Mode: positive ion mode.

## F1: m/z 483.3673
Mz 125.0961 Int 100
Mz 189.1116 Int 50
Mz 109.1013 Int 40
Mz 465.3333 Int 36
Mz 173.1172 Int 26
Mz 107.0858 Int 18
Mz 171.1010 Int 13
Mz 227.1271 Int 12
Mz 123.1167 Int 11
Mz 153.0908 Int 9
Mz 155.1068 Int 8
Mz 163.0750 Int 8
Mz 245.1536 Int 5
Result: Low-mass fragments fit 173.1172 C9H17O3+, 155.1068 C9H15O2+, 125.0961 C8H13O+, 123.1167 C9H15+, 109.1013 C8H13+, 107.0858 C8H11+. Retention 431 s.

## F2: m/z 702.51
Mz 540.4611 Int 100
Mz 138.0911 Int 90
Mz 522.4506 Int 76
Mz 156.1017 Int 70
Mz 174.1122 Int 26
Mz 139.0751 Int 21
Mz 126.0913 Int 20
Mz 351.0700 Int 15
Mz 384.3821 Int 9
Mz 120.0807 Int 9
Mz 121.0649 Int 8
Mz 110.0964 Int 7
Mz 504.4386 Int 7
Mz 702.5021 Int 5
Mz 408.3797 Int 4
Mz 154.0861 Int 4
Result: Low-mass fragments fit 174.1122 C8H16NO3+, 156.1017 C8H14NO2+, 138.0911 C8H12NO+, 126.0913 C7H12NO+, 121.0649 C8H9O+, 120.0807 C8H10N+, 110.0964 C7H12N+. Retention 431 s.

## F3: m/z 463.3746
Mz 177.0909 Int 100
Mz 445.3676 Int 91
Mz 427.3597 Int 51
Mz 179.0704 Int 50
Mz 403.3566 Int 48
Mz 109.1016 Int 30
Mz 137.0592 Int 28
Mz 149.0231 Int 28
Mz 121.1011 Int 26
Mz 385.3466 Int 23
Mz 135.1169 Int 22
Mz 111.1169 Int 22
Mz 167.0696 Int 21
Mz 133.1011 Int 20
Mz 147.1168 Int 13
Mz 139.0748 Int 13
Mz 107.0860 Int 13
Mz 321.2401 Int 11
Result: Low-mass fragments fit 147.1168 C11H15+, 135.1169 C10H15+, 133.1011 C10H13+, 111.1169 C8H15+, 109.1016 C8H13+, 107.0860 C8H11+. Retention 432 s.

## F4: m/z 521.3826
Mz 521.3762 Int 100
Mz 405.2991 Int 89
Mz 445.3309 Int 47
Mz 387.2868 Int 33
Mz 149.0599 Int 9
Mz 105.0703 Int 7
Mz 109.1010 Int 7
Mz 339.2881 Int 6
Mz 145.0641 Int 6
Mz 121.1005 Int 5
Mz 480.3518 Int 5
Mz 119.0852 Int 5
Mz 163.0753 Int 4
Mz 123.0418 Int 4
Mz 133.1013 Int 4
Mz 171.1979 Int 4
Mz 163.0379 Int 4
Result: Low-mass fragments fit 119.0852 C9H11+, 109.1010 C8H13+, 105.0703 C8H9+. Retention 433 s.

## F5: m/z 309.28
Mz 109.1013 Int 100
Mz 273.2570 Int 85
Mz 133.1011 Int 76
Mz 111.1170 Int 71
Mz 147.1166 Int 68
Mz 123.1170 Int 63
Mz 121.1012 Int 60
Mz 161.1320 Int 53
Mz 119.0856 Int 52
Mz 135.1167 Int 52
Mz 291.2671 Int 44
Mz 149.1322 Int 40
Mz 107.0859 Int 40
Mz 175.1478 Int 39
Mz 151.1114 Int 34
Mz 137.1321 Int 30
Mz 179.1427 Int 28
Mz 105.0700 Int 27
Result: Low-mass fragments fit 151.1114 C10H15O+, 149.1322 C11H17+, 137.1321 C10H17+, 135.1167 C10H15+, 123.1170 C9H15+, 111.1170 C8H15+, 109.1013 C8H13+, 107.0859 C8H11+. Retention 433 s.

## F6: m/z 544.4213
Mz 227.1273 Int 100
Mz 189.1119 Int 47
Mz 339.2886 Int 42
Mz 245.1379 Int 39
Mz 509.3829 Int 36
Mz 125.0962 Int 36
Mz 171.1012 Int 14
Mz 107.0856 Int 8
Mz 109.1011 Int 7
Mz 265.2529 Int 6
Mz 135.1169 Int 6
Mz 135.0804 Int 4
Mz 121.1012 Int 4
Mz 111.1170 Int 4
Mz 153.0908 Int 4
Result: Low-mass fragments fit 171.1012 C9H15O3+, 135.1169 C10H15+, 125.0962 C8H13O+, 109.1011 C8H13+, 107.0856 C8H11+. Retention 433 s.

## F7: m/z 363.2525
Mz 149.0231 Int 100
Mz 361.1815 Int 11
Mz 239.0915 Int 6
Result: Unassigned. Retention 433 s.

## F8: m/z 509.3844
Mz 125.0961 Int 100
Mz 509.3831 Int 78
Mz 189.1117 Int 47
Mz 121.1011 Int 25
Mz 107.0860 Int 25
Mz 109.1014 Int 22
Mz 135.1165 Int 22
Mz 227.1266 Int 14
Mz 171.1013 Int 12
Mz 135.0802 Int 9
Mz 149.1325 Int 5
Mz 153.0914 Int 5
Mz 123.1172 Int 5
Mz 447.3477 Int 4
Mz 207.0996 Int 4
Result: Low-mass fragments fit 171.1013 C9H15O3+, 153.0914 C9H13O2+, 149.1325 C11H17+, 135.1165 C10H15+, 135.0802 C9H11O+, 125.0961 C8H13O+, 109.1014 C8H13+, 107.0860 C8H11+. Retention 434 s.

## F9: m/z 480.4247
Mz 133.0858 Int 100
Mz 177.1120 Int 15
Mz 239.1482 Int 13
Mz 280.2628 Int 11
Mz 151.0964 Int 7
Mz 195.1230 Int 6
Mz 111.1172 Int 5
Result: Low-mass fragments fit 151.0964 C6H15O4+, 133.0858 C6H13O3+, 111.1172 C8H15+. Retention 434 s.

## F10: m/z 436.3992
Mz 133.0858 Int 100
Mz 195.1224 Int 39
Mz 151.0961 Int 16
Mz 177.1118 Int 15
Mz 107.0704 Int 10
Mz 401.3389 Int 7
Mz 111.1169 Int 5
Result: Low-mass fragments fit 133.0858 C6H13O3+, 111.1169 C8H15+, 107.0704 C4H11O3+. Retention 435 s.

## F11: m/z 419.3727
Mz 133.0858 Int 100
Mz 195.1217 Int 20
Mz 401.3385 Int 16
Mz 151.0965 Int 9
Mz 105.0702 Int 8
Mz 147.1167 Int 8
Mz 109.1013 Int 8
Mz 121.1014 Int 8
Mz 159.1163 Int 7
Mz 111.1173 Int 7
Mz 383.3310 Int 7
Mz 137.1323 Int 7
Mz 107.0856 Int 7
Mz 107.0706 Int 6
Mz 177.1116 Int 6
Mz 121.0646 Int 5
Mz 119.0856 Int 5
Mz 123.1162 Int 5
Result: Low-mass fragments fit 159.1163 C12H15+, 151.0965 C6H15O4+, 147.1167 C11H15+, 137.1323 C10H17+, 133.0858 C6H13O3+, 111.1173 C8H15+, 109.1013 C8H13+, 105.0702 C8H9+. Retention 436 s.

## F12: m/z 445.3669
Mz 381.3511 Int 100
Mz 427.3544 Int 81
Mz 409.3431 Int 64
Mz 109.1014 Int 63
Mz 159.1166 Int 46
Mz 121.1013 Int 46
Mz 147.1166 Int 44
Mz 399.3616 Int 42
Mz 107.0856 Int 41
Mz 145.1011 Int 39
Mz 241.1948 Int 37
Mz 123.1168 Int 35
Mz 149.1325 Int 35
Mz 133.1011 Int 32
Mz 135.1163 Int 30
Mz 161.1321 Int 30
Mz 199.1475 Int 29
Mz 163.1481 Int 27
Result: Low-mass fragments fit 159.1166 C12H15+, 149.1325 C11H17+, 147.1166 C11H15+, 145.1011 C11H13+, 133.1011 C10H13+, 123.1168 C9H15+, 109.1014 C8H13+, 107.0856 C8H11+. Retention 438 s.

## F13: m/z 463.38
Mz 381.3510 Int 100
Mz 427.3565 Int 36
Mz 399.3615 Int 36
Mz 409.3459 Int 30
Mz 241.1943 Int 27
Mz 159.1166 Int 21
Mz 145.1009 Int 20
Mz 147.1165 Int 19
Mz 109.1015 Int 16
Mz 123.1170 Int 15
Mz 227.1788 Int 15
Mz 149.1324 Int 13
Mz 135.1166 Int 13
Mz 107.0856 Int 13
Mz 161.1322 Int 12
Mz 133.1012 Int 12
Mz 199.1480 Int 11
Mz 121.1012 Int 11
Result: Low-mass fragments fit 159.1166 C12H15+, 149.1324 C11H17+, 147.1165 C11H15+, 145.1009 C11H13+, 135.1166 C10H15+, 123.1170 C9H15+, 109.1015 C8H13+, 107.0856 C8H11+. Retention 440 s.

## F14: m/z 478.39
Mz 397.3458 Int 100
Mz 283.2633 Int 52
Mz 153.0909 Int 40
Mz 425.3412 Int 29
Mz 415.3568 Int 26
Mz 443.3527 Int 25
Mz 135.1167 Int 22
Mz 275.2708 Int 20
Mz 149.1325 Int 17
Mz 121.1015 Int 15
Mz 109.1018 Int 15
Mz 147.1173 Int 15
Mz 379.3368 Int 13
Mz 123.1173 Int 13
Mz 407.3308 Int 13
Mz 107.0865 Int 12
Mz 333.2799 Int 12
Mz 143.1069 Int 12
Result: Low-mass fragments fit 149.1325 C11H17+, 147.1173 C11H15+, 143.1069 C8H15O2+, 135.1167 C10H15+, 123.1173 C9H15+, 109.1018 C8H13+. Retention 440 s.

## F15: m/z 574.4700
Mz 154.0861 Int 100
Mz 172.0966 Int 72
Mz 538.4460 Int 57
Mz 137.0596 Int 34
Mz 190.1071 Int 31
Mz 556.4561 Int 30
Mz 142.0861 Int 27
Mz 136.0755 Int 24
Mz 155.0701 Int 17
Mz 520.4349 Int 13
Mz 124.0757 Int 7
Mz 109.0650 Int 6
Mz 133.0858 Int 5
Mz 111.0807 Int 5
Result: Low-mass fragments fit 172.0966 C8H14NO3+, 155.0701 C8H11O3+, 154.0861 C8H12NO2+, 142.0861 C7H12NO2+, 136.0755 C8H10NO+, 133.0858 C6H13O3+, 124.0757 C7H10NO+, 109.0650 C7H9O+. Retention 441 s.

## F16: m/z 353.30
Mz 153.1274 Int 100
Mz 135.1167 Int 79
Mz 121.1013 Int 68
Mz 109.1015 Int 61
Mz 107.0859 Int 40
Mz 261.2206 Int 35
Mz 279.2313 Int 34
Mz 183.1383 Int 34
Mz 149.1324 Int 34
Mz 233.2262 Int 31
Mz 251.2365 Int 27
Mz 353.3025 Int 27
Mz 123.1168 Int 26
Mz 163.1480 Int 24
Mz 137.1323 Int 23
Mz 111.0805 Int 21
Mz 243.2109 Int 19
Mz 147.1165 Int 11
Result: Low-mass fragments fit 163.1480 C12H19+, 153.1274 C10H17O+, 149.1324 C11H17+, 137.1323 C10H17+, 135.1167 C10H15+, 123.1168 C9H15+, 109.1015 C8H13+, 107.0859 C8H11+. Retention 441 s.

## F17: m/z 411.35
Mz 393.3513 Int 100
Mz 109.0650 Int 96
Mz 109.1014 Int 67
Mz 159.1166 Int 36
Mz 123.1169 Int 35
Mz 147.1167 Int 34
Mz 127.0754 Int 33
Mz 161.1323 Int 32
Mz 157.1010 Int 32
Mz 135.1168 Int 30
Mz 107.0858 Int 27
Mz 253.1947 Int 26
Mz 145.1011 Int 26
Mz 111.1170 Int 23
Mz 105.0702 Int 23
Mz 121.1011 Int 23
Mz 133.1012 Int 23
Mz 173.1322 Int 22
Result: Low-mass fragments fit 161.1323 C12H17+, 159.1166 C12H15+, 157.1010 C12H13+, 147.1167 C11H15+, 127.0754 C7H11O2+, 123.1169 C9H15+, 109.1014 C8H13+, 109.0650 C7H9O+. Retention 441 s.

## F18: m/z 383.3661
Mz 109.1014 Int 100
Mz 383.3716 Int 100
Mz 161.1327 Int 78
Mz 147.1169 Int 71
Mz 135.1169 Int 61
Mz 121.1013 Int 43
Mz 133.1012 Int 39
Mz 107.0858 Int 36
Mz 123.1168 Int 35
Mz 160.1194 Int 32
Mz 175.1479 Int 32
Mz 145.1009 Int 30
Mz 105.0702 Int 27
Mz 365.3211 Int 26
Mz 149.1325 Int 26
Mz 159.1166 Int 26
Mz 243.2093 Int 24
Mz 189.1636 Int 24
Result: Low-mass fragments fit 161.1327 C12H17+, 147.1169 C11H15+, 145.1009 C11H13+, 135.1169 C10H15+, 133.1012 C10H13+, 123.1168 C9H15+, 109.1014 C8H13+, 107.0858 C8H11+. Retention 441 s.

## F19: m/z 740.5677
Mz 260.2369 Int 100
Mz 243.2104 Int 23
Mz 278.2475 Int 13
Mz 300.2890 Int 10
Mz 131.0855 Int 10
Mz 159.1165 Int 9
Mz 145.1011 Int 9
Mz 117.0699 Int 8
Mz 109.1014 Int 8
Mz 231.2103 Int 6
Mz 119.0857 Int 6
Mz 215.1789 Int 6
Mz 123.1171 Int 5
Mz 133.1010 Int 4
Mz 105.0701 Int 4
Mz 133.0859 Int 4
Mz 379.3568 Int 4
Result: Low-mass fragments fit 159.1165 C12H15+, 145.1011 C11H13+, 131.0855 C10H11+, 123.1171 C9H15+, 119.0857 C9H11+, 117.0699 C9H9+, 109.1014 C8H13+. Retention 442 s.

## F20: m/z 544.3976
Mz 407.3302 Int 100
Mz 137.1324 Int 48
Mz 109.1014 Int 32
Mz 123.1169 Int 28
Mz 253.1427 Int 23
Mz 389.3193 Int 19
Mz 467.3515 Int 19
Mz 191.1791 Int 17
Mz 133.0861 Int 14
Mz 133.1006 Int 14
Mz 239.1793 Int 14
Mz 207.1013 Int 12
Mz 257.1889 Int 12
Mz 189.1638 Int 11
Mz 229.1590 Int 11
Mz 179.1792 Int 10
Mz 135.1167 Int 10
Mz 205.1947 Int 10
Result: Low-mass fragments fit 137.1324 C10H17+, 135.1167 C10H15+, 133.1006 C10H13+, 133.0861 C6H13O3+, 123.1169 C9H15+, 109.1014 C8H13+. Retention 442 s.

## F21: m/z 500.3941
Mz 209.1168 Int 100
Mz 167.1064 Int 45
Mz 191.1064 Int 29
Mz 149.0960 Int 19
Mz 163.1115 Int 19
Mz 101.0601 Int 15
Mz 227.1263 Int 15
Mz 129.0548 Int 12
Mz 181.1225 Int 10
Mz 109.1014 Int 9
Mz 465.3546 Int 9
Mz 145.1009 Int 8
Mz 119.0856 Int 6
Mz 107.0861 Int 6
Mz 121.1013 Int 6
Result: Low-mass fragments fit 163.1115 C11H15O+, 149.0960 C10H13O+, 145.1009 C11H13+, 129.0548 C6H9O3+, 119.0856 C9H11+, 109.1014 C8H13+, 107.0861 C8H11+, 101.0601 C5H9O2+. Retention 443 s.

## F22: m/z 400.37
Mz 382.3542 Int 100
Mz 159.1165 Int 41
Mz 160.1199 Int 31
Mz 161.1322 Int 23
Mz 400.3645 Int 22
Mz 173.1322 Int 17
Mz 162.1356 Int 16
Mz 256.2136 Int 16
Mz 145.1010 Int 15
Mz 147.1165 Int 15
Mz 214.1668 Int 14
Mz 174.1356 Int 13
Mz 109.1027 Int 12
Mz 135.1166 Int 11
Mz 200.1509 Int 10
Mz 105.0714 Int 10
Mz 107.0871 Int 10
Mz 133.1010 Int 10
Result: Low-mass fragments fit 173.1322 C13H17+, 161.1322 C12H17+, 159.1165 C12H15+, 147.1165 C11H15+, 145.1010 C11H13+, 135.1166 C10H15+, 133.1010 C10H13+. Retention 443 s.

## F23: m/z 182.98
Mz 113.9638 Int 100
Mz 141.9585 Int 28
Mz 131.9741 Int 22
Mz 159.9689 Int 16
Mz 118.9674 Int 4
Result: Likely inorganic or metal-containing ion. Estimated probability 0.80. Retention 443 s.

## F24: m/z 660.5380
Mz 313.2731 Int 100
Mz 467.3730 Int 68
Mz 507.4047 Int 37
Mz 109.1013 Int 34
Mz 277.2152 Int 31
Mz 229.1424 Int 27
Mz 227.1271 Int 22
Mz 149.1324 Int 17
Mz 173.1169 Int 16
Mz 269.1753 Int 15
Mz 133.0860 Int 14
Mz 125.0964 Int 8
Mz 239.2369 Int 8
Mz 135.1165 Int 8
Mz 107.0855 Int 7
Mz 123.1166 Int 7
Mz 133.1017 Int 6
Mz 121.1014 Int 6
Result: Low-mass fragments fit 149.1324 C11H17+, 135.1165 C10H15+, 133.1017 C10H13+, 133.0860 C6H13O3+, 125.0964 C8H13O+, 123.1166 C9H15+, 109.1013 C8H13+, 107.0855 C8H11+. Retention 445 s.

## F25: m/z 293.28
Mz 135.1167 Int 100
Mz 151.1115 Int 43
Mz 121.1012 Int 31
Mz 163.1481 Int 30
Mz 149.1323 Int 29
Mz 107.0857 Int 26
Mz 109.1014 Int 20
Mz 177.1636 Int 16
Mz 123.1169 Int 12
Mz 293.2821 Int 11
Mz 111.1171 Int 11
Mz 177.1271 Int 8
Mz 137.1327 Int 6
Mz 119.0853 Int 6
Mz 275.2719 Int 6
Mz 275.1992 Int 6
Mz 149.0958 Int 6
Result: No annotation. Retention 445 s.

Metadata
The study covers: Homo sapiens, Felis catus
Instrument: qExactive
Preparation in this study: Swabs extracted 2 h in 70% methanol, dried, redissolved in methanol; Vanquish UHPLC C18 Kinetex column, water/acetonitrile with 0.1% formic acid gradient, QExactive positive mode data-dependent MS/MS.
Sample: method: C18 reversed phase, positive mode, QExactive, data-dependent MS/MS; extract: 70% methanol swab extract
Title: Fermentation Festival Samples GNPS
